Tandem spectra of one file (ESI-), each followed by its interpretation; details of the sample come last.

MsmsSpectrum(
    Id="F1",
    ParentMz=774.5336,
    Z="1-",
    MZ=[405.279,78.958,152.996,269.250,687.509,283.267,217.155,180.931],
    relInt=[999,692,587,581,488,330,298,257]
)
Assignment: C41H77NO10P-; most likely C41H78NO10P as [M-H]-. No structure assigned. Class: Glycerophospholipids. Observed at 15.4 min. Collision energy 24.
Annotated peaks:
- 283.267 C18H35O2-
- 269.250 C17H33O2-
- 152.996 C3H6O5P-

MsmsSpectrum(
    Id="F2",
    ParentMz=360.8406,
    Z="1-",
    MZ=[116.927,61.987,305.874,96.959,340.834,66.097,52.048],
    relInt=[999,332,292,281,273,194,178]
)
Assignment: Likely inorganic or metal-containing ion. Observed at 15.4 min. Collision energy 24.

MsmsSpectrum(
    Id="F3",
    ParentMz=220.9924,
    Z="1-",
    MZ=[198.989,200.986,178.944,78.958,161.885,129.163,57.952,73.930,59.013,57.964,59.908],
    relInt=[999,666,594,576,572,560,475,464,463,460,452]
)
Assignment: Likely inorganic or metal-containing ion. The spectrum may be mixed. Observed at 15.4 min. Collision energy 24.

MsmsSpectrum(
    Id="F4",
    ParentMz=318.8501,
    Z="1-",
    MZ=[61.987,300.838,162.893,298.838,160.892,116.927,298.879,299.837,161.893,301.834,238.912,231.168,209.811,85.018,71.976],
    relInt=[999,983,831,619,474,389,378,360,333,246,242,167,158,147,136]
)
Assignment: Likely inorganic or metal-containing ion. Observed at 15.4 min. Collision energy 24.

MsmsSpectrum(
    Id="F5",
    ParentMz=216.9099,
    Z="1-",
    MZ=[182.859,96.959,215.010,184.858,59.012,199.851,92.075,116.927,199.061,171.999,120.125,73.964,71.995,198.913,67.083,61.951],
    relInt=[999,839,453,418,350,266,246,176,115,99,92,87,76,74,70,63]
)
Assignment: Likely inorganic or metal-containing ion. The spectrum may be mixed. Observed at 15.4 min. Collision energy 24.

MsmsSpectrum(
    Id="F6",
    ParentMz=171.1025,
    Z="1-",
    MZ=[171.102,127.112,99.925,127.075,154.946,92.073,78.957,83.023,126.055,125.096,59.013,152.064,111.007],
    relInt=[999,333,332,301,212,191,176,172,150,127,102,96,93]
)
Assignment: Best ion formula, uncertain: C9H15O3-. A better scan would help confirm this. The spectrum may be mixed. Observed at 15.4 min. Collision energy 24.

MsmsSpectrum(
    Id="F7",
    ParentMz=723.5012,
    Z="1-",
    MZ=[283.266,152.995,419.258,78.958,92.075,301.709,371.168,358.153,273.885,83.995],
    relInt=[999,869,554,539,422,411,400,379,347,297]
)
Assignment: Best ion formula, uncertain: C41H72O8P-. Observed at 15.4 min. Collision energy 24.
Annotated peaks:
- 419.258 C21H40O6P-
- 283.266 C18H35O2-
- 152.995 C3H6O5P-
- 78.958 O3P-

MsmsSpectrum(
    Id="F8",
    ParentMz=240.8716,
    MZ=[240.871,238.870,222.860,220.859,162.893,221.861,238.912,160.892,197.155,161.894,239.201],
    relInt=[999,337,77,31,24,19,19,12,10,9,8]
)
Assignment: Likely inorganic or metal-containing ion. Observed at 15.4 min. Collision energy 24.

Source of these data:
Sample origin: Homo sapiens
Acquired on: Thermo Q Exactive Orbitrap
Study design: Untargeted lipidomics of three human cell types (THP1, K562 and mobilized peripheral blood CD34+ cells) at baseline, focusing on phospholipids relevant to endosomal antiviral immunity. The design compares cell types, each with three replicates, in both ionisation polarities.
Preparation in this study: Cells extracted with cold methanol (2e6 cells/mL), 30 min at -20C, clarified by centrifugation. Reversed-phase UPLC HSS T3, Q Exactive Orbitrap, top10 DDA, positive and negative modes; LipidSearch.
Sample: genotype: IFITM3 overexpression; strain: K562; material: cultured cells; group: K562 Oe-IFITM3
Study: IFN-inducible phospholipid levels govern endosomal antiviral immunity
